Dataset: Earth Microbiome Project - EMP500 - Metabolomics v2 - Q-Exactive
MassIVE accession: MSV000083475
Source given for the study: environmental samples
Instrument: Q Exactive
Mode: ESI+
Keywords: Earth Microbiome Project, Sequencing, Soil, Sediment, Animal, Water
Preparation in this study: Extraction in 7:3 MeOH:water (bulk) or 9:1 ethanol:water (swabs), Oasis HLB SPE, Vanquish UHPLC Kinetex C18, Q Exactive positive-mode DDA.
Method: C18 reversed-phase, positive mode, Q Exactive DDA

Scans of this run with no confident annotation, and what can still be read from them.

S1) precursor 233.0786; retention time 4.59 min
strong (>30%): 233.0785 [C11H14NaO4+ (precursor)]
medium (5-30%): 81.0700 [C6H9+ loss of C5H5NaO4] 83.0494 [C5H7O+ loss of C6H7NaO3] 93.0698 [C7H9+ loss of C4H5NaO4] 95.0855 [C7H11+ loss of C4H3NaO4] 105.0698 [C8H9+ loss of C3H5NaO4] 119.0854 [C9H11+ loss of C2H3NaO4] 131.0853 [C10H11+ loss of CH3NaO4] 133.0649 [C9H9O+ loss of C2H5NaO3] 133.1013 145.1011 147.1168 149.0598 [C9H9O2+ loss of C2H5NaO2] 159.1167 173.0965 173.1326 175.1119 187.1478 205.1225 215.1433
weak (<5%): 55.0548 [C4H7+ loss of C7H7NaO4] 91.0546 [C7H7+ loss of C4H7NaO4] 107.0856 [C8H11+ loss of C3H3NaO4] 109.1013 [C8H13+ loss of C3HNaO4] 117.0702 [C9H9+ loss of C2H5NaO4] 121.0644 [C8H9O+ loss of C3H5NaO3] 121.1008 [C9H13+ loss of C2HNaO4] 123.0804 [C8H11O+ loss of C3H3NaO3] 135.1167 159.0814 [C11H11O+ loss of H3NaO3] 163.1111 175.1477 191.1433 197.1332 205.1589 215.1792
-> Tentative composition C11H14NaO4+.

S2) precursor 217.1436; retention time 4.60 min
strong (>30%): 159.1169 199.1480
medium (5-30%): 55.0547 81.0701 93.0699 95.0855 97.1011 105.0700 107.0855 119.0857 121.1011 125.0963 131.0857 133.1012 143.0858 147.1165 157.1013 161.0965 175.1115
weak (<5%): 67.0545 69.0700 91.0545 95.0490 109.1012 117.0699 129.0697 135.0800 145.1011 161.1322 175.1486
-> Ion C11H21O4+, likely [M+H]+ of C11H20O4; structure open. Much of the strong signal is not assigned to this ion.

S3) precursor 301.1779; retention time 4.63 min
strong (>30%): 243.1355 [C14H20NaO2+ loss of C3H6O] 301.1773 [C17H26NaO3+ (precursor)]
medium (5-30%): 227.0588 245.0699 263.0800
weak (<5%): 119.0856 121.1010 [C9H13+ loss of C8H13NaO3] 145.1012 159.1166
-> Tentative composition C17H26NaO3+. Another ion of the same compound would help confirm this.

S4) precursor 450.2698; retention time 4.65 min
strong (>30%): 125.0962 [C8H13O+] 189.1122 [C9H17O4+] 227.1277 [C12H19O4+] 245.1381 [C12H21O5+] 415.2322 [C21H35O8+ loss of H2O + NH3]
medium (5-30%): 55.0547 [C4H7+] 67.0546 [C5H7+] 83.0855 [C6H11+] 97.1012 [C7H13+] 107.0854 [C8H11+] 109.1005 [C8H13+] 153.0907 [C9H13O2+] 164.1075 [C10H14NO+] 171.1005 397.2225 [C21H33O7+ loss of 2 H2O + NH3]
weak (<5%): 81.0701 [C6H9+] 125.0297 245.2262 [C18H29+] 265.1228 441.4514
-> Tentative composition C21H40NO9+.

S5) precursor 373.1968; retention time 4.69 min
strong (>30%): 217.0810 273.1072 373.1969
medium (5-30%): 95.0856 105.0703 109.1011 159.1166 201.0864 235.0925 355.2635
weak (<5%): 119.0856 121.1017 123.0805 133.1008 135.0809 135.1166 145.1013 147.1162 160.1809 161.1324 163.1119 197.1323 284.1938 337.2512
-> Tentative composition C20H30NaO5+. A better scan would help confirm this.

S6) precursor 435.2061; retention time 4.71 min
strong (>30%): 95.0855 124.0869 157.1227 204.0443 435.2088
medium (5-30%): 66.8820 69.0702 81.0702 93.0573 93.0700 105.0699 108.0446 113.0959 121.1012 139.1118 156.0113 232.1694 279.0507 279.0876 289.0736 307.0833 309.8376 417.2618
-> Small ions: 157.1227 C9H17O2+, 139.1118 C9H15O+, 124.0869 C6H10N3+, 121.1012 C9H13+, 113.0959 C7H13O+, 108.0446 C6H6NO+, 105.0699 C8H9+, 95.0855 C7H11+, 93.0700 C7H9+, 81.0702 C6H9+, 69.0702 C5H9+.

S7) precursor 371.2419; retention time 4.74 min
strong (>30%): 55.0547 [C4H7+] 67.0546 [C5H7+] 97.1012 [C7H13+] 109.1012 [C8H13+] 125.0962 [C8H13O+] 173.1172 [C9H17O3+ loss of C11H18O3] 371.2437 [C20H35O6+ (precursor)]
medium (5-30%): 69.0337 [C4H5O+] 69.0703 [C5H9+] 71.0495 [C4H7O+] 79.0545 [C6H7+] 81.0700 [C6H9+] 83.0854 [C6H11+] 93.0701 [C7H9+] 95.0854 [C7H11+] 107.0856 [C8H11+] 119.0855 [C9H11+] 143.1065 [C8H15O2+] 155.1061 [C9H15O2+] 159.1154 199.1326 [C11H19O3+ loss of C9H16O3] 229.1438 [C12H21O4+ loss of C8H14O2]
weak (<5%): 59.0497 [C3H7O+] 85.0648 [C5H9O+] 111.0805 [C7H11O+] 136.8505 137.0957 [C9H13O+] 145.1009 175.1109 295.2374
-> Ion C20H35O6+, likely [M+H]+ of C20H34O6; structure open.

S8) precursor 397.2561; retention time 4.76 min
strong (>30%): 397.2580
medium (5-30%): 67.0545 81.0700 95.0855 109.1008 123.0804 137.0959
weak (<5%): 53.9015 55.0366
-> Small ions: 137.0959 C9H13O+, 123.0804 C8H11O+, 109.1008 C8H13+, 95.0855 C7H11+, 81.0700 C6H9+, 67.0545 C5H7+. Candidate ion formulas, none certain: C20H38NaO6+ 0.24; C26H37OS+ 0.20.

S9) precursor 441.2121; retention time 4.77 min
strong (>30%): 95.0491 [C6H7O+] 117.0699 [C9H9+] 143.0856 [C11H11+] 201.1273 [C14H17O+]
medium (5-30%): 71.0494 [C4H7O+] 79.0545 [C6H7+] 81.0700 [C6H9+] 91.0543 [C7H7+] 93.0700 [C7H9+] 105.0699 [C8H9+] 118.0779 119.0857 [C9H11+] 121.0646 [C8H9O+] 121.1009 [C9H13+] 128.0624 129.0697 [C10H9+] 131.0855 [C10H11+] 141.0697 [C11H9+] 147.0804 [C10H11O+] 155.0854 [C12H11+] 157.1015 [C12H13+] 159.1164 [C12H15+] 168.0928 [C13H12+•] 183.1166 [C14H15+] 217.0804 273.1085 352.1300 373.1963
weak (<5%): 59.0496 [C3H7O+] 67.0546 [C5H7+] 95.0855 [C7H11+] 135.0799 [C9H11O+] 159.0806 [C11H11O+] 161.0953 [C11H13O+] 165.0915 [C10H13O2+] 246.9533
-> Ion C22H33O9+, likely [M+H]+ of C22H32O9; structure open.

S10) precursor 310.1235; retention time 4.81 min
strong (>30%): 100.0215 [C4H6NS+] 116.0164 [C4H6NOS+ loss of C8H19O3P] 118.0321 [C4H8NOS+ loss of C8H17O3P] 166.9562 [C3H4O4PS+ loss of C9H21N]
medium (5-30%): 71.0129 82.9894 [H4O3P+] 292.1995
weak (<5%): 184.9675 197.9989 223.0201 254.0603
-> Tentative composition C12H25NO4PS+.
Possible structures for C12H24NO4PS [M+H]+ (probability): CCCCOP(=O)(OCCCC)SC=CC(=O)NC (in silico) (13%) | something else (87%)

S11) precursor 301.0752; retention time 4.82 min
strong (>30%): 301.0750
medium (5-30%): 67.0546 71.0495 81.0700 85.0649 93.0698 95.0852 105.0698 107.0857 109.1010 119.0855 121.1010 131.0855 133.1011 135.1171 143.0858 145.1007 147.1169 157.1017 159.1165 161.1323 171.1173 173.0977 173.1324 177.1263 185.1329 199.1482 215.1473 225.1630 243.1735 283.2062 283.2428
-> Tentative composition C18H15NaOP+. Another ion of the same compound would help confirm this.

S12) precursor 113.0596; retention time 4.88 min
strong (>30%): 69.0338 [C4H5O+ loss of C2H4O] 113.0597 [C6H9O2+ (precursor)]
medium (5-30%): 72.9374 90.9477
weak (<5%): 71.9296 108.9584
-> Likely (Hydroxyethyl)methacrylate, C=C(C)C(=O)OCCO (C6H10O3, [M+H-H2O]+).
Possible structures for C6H10O3 [M+H-H2O]+ (probability): (Hydroxyethyl)methacrylate, C=C(C)C(=O)OCCO (70%) | something else (30%)

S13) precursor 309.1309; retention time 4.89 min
strong (>30%): 309.1309 [C14H22NaO6+ (precursor)]
medium (5-30%): 193.1225 [C12H17O2+ loss of C2H5NaO4] 291.1953
weak (<5%): 55.0547 [C4H7+] 57.0703 [C4H9+] 67.0546 [C5H7+] 69.0702 [C5H9+] 71.0858 [C5H11+] 79.0544 [C6H7+] 81.0700 [C6H9+] 83.0492 [C5H7O+] 83.0856 [C6H11+] 85.0649 [C5H9O+] 93.0699 [C7H9+] 95.0491 [C6H7O+] 95.0855 [C7H11+] 97.1012 [C7H13+] 99.0804 [C6H11O+] 105.0699 [C8H9+] 107.0854 [C8H11+] 109.1010 [C8H13+] 119.0854 [C9H11+ loss of C5H11NaO6] 121.1012 [C9H13+ loss of C5H9NaO6] 123.0806 [C8H11O+ loss of C6H11NaO5] 125.0961 [C8H13O+ loss of C6H9NaO5] 131.0856 [C10H11+ loss of C4H11NaO6] 135.0804 [C9H11O+ loss of C5H11NaO5] 135.1169 [C10H15+ loss of C4H7NaO6] 137.0959 [C9H13O+ loss of C5H9NaO5] 145.1012 [C11H13+ loss of C3H9NaO6] 151.1116 [C10H15O+ loss of C4H7NaO5] 165.0915 [C10H13O2+ loss of C4H9NaO4] 189.1120 [C9H17O4+ loss of C5H5NaO2] 245.1900 263.2010 273.1841
-> Tentative composition C14H22NaO6+. A better scan would help confirm this.

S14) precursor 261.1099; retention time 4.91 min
strong (>30%): 261.1096 [C13H18NaO4+ (precursor)]
medium (5-30%): 79.0544 [C6H7+ loss of C7H11NaO4] 81.0701 [C6H9+ loss of C7H9NaO4] 93.0699 [C7H9+ loss of C6H9NaO4] 95.0855 [C7H11+ loss of C6H7NaO4] 105.0699 [C8H9+ loss of C5H9NaO4] 107.0855 [C8H11+ loss of C5H7NaO4] 109.1013 [C8H13+ loss of C5H5NaO4] 111.0808 [C7H11O+ loss of C6H7NaO3] 119.0854 [C9H11+ loss of C4H7NaO4] 121.1012 [C9H13+ loss of C4H5NaO4] 131.0854 [C10H11+ loss of C3H7NaO4] 133.1013 [C10H13+ loss of C3H5NaO4] 145.1014 [C11H13+ loss of C2H5NaO4] 147.1166 [C11H15+ loss of C2H3NaO4] 159.1169 [C12H15+ loss of CH3NaO4] 161.1327 163.1116 [C11H15O+ loss of C2H3NaO3] 177.1272 [C12H17O+ loss of CHNaO3] 203.1797 243.1727
weak (<5%): 67.0545 [C5H7+ loss of C8H11NaO4] 91.0541 [C7H7+ loss of C6H11NaO4] 117.0699 [C9H9+ loss of C4H9NaO4] 135.0798 [C9H11O+ loss of C4H7NaO3] 135.1171 [C10H15+ loss of C3H3NaO4] 143.0854 [C11H11+ loss of C2H7NaO4] 149.0961 [C10H13O+ loss of C3H5NaO3] 149.1321 [C11H17+ loss of C2HNaO4] 157.1016 [C12H13+ loss of CH5NaO4] 175.1489 201.1260 201.1636 215.1788 233.1902 243.2104
-> Tentative composition C13H18NaO4+. A better scan would help confirm this.

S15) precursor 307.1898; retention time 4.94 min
strong (>30%): 289.1804 [C18H25O3+ loss of H2O] 307.1886 [C18H27O4+ (precursor)]
medium (5-30%): 57.0704 [C4H9+] 67.0545 [C5H7+] 69.0700 [C5H9+] 71.0494 [C4H7O+] 71.0858 [C5H11+] 79.0544 [C6H7+] 81.0701 [C6H9+] 93.0699 [C7H9+] 95.0855 [C7H11+] 99.0803 [C6H11O+] 105.0696 [C8H9+] 107.0854 [C8H11+] 109.0646 [C7H9O+ loss of C11H18O3] 109.1012 [C8H13+ loss of C10H14O4] 119.0852 [C9H11+ loss of C9H16O4] 121.0647 [C8H9O+ loss of C10H18O3] 121.1011 [C9H13+ loss of C9H14O4] 123.0802 [C8H11O+ loss of C10H16O3] 125.0960 [C8H13O+ loss of C10H14O3] 133.1008 [C10H13+ loss of C8H14O4] 135.0802 [C9H11O+ loss of C9H16O3] 137.0961 [C9H13O+ loss of C9H14O3] 145.1011 [C11H13+ loss of C7H14O4] 149.0962 [C10H13O+ loss of C8H14O3] 151.0752 [C9H11O2+ loss of C9H16O2] 153.0907 [C9H13O2+ loss of C9H14O2] 159.0806 [C11H11O+ loss of C7H16O3] 163.0752 [C10H11O2+ loss of C8H16O2] 163.1116 [C11H15O+ loss of C7H12O3] 165.0906 [C10H13O2+ loss of C8H14O2] 191.1066 [C12H15O2+ loss of C6H12O2] 261.1845 [C17H25O2+ loss of CH2O2] 271.1687 [C18H23O2+ loss of 2 H2O] 289.2122
-> Ion formula C18H27O4+; adduct and structure open. A better scan would help confirm this.

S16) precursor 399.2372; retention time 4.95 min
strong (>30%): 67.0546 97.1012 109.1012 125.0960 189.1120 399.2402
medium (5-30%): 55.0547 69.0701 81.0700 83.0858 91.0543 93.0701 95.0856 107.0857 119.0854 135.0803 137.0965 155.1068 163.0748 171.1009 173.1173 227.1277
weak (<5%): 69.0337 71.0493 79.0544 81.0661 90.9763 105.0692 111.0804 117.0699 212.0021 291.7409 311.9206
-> Candidate ion formulas, none certain: C21H35O7+ 0.84. Assuming C21H35O7+: assigned ions: 227.1277 C12H19O4+, 189.1120 C9H17O4+, 173.1173 C9H17O3+, 171.1009 C9H15O3+, 163.0748 C10H11O2+, 155.1068 C9H15O2+, 137.0965 C9H13O+, 135.0803 C9H11O+, 125.0960 C8H13O+, 119.0854 C9H11+, 117.0699 C9H9+, 111.0804 C7H11O+, 109.1012 C8H13+, 107.0857 C8H11+, 97.1012 C7H13+, 95.0856 C7H11+, 93.0701 C7H9+, 91.0543 C7H7+, 83.0858 C6H11+, 81.0700 C6H9+, 79.0544 C6H7+, 69.0701 C5H9+, 69.0337 C4H5O+, 67.0546 C5H7+, 55.0547 C4H7+.
